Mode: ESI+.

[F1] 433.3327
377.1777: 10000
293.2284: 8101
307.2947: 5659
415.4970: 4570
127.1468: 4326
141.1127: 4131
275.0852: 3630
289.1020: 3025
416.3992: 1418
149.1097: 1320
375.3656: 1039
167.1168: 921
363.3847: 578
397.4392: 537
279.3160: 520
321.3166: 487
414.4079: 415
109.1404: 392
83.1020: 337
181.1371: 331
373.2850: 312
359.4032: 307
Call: Ion formula probably C27H45O4+. This scan alone may not settle the call. Some main peaks are unassigned, so the spectrum may be mixed. RT = 2294 s

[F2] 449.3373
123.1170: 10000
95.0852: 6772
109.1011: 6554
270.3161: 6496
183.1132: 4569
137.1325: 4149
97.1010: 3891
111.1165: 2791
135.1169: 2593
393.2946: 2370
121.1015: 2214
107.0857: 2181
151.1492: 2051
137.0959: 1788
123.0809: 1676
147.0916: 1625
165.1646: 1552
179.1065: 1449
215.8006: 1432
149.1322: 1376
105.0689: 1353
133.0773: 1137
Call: Ranked ion formulas (unconfirmed): C26H45N2O4+, score 0.70. Top candidate: [M+H]+ of C26H44N2O4. Assuming C26H45N2O4+: peaks explained: 270.3161 C18H40N+, 183.1132 C9H15N2O2+, 179.1065 C11H15O2+, 165.1646 C12H21+, 151.1492 C11H19+, 149.1322 C11H17+, 147.0916 C9H11N2+, 137.1325 C10H17+, 137.0959 C9H13O+, 135.1169 C10H15+, 123.1170 C9H15+, 123.0809 C8H11O+, 121.1015 C9H13+, 111.1165 C8H15+, 109.1011 C8H13+, 107.0857 C8H11+, 97.1010 C7H13+, 95.0852 C7H11+. RT = 2313 s

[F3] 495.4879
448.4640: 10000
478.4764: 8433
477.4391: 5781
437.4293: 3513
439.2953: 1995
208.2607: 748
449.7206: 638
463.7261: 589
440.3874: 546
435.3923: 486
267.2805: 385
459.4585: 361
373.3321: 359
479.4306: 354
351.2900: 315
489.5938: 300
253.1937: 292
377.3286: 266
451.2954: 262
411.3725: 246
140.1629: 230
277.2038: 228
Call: Ion formula probably C31H63N2O2+. This scan alone may not settle the call. Some main peaks are unassigned, so the spectrum may be mixed. RT = 2331 s

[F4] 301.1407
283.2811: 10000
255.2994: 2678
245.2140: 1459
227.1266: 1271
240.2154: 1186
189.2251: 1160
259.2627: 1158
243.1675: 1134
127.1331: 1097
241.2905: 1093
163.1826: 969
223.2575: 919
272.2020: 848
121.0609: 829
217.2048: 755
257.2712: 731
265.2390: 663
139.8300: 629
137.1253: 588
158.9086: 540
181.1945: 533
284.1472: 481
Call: Ion formula C16H22NaO4+; adduct and structure open. This scan alone may not settle the call. Some main peaks are unassigned, so the spectrum may be mixed. RT = 2343 s

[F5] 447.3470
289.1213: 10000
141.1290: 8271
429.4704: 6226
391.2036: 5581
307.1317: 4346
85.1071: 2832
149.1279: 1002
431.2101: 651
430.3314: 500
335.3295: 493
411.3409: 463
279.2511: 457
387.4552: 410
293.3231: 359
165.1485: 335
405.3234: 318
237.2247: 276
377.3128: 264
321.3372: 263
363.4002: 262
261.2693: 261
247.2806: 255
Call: Ion formula probably C28H47O4+. Some main peaks are unassigned, so the spectrum may be mixed. RT = 2346 s

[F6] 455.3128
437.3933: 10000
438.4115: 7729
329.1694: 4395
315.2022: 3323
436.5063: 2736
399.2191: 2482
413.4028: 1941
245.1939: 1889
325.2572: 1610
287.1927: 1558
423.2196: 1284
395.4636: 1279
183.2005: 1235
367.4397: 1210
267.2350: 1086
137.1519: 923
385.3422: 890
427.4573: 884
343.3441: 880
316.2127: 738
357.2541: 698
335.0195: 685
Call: Ion formula C27H44NaO4+; adduct and structure open. This ion alone may not settle the call. RT = 2367 s

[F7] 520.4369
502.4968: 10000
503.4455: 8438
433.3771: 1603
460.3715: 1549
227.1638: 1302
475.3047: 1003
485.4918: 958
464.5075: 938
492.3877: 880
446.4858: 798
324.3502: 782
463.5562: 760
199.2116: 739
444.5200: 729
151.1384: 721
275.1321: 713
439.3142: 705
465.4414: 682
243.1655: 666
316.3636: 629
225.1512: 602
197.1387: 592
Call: Ion formula probably C32H58NO4+. This scan alone may not settle the call. Some main peaks are unassigned, so the spectrum may be mixed. RT = 2396 s

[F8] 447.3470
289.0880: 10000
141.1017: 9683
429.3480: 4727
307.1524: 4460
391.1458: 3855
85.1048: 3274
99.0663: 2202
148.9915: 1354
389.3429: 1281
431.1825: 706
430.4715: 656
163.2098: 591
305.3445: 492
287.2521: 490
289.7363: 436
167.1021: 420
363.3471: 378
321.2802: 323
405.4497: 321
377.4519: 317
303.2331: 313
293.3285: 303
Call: Ion formula probably C28H47O4+. Some main peaks are unassigned, so the spectrum may be mixed. RT = 2414 s

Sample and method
Organism: Homo sapiens
Instrument: LTQ Orbitrap Velos
Study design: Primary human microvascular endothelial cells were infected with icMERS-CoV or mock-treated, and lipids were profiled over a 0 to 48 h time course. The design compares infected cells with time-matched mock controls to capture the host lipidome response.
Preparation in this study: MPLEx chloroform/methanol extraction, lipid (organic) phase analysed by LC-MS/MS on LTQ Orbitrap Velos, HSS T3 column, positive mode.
Sample metadata: treatment: mock infection; time: 0 h; method: lipidomics, positive mode, HSS T3 column, LTQ Orbitrap Velos; material: primary human microvascular endothelial cells; extract: MPLEx chloroform phase (lipids)
Project: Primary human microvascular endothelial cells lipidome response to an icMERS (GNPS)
Keywords: omics, lipidomics, MERS-CoV
